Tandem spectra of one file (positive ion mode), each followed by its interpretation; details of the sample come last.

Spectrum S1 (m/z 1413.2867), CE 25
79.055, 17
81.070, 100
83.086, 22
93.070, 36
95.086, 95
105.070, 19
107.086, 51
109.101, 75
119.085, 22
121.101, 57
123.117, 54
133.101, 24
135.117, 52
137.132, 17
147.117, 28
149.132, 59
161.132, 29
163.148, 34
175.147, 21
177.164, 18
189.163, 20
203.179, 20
By mass alone: 163.148 C12H19+, 161.132 C12H17+, 149.132 C11H17+, 147.117 C11H15+, 137.132 C10H17+, 135.117 C10H15+, 133.101 C10H13+, 123.117 C9H15+, 121.101 C9H13+, 119.085 C9H11+, 109.101 C8H13+, 107.086 C8H11+, 105.070 C8H9+, 95.086 C7H11+, 93.070 C7H9+, 83.086 C6H11+, 81.070 C6H9+, 79.055 C6H7+. Elutes at 1126 s.

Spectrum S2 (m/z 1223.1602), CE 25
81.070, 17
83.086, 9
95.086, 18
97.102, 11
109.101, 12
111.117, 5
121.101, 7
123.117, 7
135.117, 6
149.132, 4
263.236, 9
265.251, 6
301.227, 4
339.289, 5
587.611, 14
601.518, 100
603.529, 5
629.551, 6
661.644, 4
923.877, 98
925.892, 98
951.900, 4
By mass alone: 135.117 C10H15+, 123.117 C9H15+, 121.101 C9H13+, 109.101 C8H13+, 97.102 C7H13+, 95.086 C7H11+, 83.086 C6H11+, 81.070 C6H9+. Elutes at 1126 s.

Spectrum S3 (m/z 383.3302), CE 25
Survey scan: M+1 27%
81.070, 5 C6H9+
83.086, 1 C6H11+
95.086, 2 C7H11+
107.049, 1 C7H7O+
107.086, 1 C8H11+
109.101, 1 C8H13+
121.101, 1 C9H13+
123.116, 1 C9H15+
149.133, 1 C11H17+
157.101, 1 C12H13+
163.148, 1 C12H19+
175.111, 1
247.241, 2
289.051, 1
301.219, 1
365.319, 2
383.330, 100 precursor
Likely formula C27H42O ([M+H]+, ion C27H43O+). Likely class: Steroids and steroid derivatives. Estimated probability 0.79. Elutes at 1127 s.
Structure candidates, most likely first: 3,5-cholestadien-7-one, CC(C)CCCC(C)C1CCC2C3C(=O)C=C4C=CCCC4(C)C3CCC12C as [M+H]+: 0.51 | CC(C)CCCC(C)C1CCC2C3=CC=C4CC(=O)CCC4(C)C3CCC21C as [M+H]+: 0.13 | 7-Oxocholesterol, CC(C)CCCC(C)C1CCC2C3C(=O)C=C4CC(O)CCC4(C)C3CCC12C as [M+H-H2O]+: 0.04 | CC(C)CCCC(C)C1CCC2C3C(C=O)=C4C=CCCC4(C)C3CCC12C as [M+H]+: 0.04 | not listed: 0.28

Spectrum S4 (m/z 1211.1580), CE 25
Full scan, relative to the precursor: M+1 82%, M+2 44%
81.070, 8 C6H9+
83.086, 8 C6H11+
95.086, 10 C7H11+
97.102, 9 C7H13+
109.101, 7 C8H13+
111.117, 4 C8H15+
121.101, 5 C9H13+
123.117, 3
135.117, 5 C10H15+
247.242, 3
265.252, 8 C18H33O+
339.288, 3
573.596, 8
575.502, 5
577.517, 3
603.534, 60
631.567, 6
883.844, 5
909.864, 3
911.877, 100 C61H115O4+
913.889, 6
937.896, 6 C63H117O4+
Tentative composition C79H152NO6+. Estimated probability 0.51. Elutes at 1128 s.

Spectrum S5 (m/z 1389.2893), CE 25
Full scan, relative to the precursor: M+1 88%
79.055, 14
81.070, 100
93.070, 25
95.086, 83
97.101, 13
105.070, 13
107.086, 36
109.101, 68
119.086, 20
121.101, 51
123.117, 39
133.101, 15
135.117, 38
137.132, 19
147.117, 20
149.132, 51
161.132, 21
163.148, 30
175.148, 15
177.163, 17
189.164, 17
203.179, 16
By mass alone: 163.148 C12H19+, 161.132 C12H17+, 149.132 C11H17+, 147.117 C11H15+, 137.132 C10H17+, 135.117 C10H15+, 133.101 C10H13+, 123.117 C9H15+, 121.101 C9H13+, 119.086 C9H11+, 109.101 C8H13+, 107.086 C8H11+, 105.070 C8H9+, 97.101 C7H13+, 95.086 C7H11+, 93.070 C7H9+, 81.070 C6H9+, 79.055 C6H7+. Elutes at 1129 s.

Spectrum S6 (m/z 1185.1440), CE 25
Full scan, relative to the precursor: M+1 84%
81.070, 12 C6H9+
83.086, 11 C6H11+
85.102, 5 C6H13+
95.086, 14 C7H11+
97.101, 12 C7H13+
109.101, 10 C8H13+
111.117, 7 C8H15+
121.101, 4 C9H13+
123.117, 6 C9H15+
135.116, 5 C10H15+
137.132, 3
239.236, 5
265.252, 8
549.489, 4
573.597, 12
577.518, 100
603.535, 4
605.550, 30
883.846, 22 C59H111O4+
885.862, 99 C59H113O4+
911.877, 89 C61H115O4+
913.889, 3
Tentative composition C77H150NO6+. Likely class: Glycerolipids. Estimated probability 0.86. Elutes at 1129 s.

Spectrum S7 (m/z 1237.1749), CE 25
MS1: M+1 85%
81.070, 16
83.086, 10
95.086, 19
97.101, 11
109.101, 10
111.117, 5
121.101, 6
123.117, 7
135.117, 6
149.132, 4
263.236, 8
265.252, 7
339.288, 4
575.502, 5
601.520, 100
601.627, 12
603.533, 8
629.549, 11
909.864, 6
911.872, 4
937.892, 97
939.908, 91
By mass alone: 135.117 C10H15+, 123.117 C9H15+, 121.101 C9H13+, 111.117 C8H15+, 109.101 C8H13+, 97.101 C7H13+, 95.086 C7H11+, 83.086 C6H11+, 81.070 C6H9+. Elutes at 1129 s.

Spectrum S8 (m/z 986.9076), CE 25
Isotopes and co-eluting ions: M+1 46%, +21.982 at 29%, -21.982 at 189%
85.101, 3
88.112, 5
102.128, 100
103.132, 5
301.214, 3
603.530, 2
Tentative composition C63H120NO6+. Likely class: Glycerolipids. A better scan would help confirm this. Estimated probability 0.82. Elutes at 1130 s.

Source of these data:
Mass spectrometer: Thermo Q Exactive Plus Orbitrap
This injection: method: positive mode, reversed phase C18; run type: pooled QC; material: Liver; chromatography: Reversed phase; ACQUITY UPLC CSH C18 (100 x 2.1mm,1.7um)
Project: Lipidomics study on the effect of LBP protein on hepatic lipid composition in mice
